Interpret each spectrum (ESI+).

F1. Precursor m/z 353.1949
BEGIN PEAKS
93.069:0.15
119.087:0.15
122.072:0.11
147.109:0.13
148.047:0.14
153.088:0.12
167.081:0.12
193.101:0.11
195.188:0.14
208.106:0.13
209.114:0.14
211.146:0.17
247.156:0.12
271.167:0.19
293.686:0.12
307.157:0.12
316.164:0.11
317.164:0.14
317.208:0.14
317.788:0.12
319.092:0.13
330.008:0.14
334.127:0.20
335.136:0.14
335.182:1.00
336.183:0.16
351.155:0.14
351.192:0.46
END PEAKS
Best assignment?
Tentative composition C19H29O6+. Some main peaks are unassigned, so the spectrum may be mixed. Retention 3.3 min.

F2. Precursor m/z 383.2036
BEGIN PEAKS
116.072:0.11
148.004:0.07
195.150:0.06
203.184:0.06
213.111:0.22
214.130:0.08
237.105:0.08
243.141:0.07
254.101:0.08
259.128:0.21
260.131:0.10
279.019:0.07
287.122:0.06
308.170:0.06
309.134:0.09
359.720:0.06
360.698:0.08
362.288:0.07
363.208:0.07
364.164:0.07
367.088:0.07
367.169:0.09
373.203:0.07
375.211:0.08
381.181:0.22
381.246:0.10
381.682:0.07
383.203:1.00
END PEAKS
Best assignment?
Mass differences fit C2H5NO2 to 308.170. Retention 3.3 min.

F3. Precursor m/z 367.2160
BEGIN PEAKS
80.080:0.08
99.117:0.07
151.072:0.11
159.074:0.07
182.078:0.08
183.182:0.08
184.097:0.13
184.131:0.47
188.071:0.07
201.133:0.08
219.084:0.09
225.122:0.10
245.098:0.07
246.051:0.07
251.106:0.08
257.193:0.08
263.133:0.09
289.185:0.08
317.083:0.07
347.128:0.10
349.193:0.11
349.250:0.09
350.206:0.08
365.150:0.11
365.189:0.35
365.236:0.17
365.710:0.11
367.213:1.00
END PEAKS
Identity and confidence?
Small ions: 99.117 C7H15+. Retention 3.8 min.

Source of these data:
Sample origin: Mus musculus
Instrument: maXis
Preparation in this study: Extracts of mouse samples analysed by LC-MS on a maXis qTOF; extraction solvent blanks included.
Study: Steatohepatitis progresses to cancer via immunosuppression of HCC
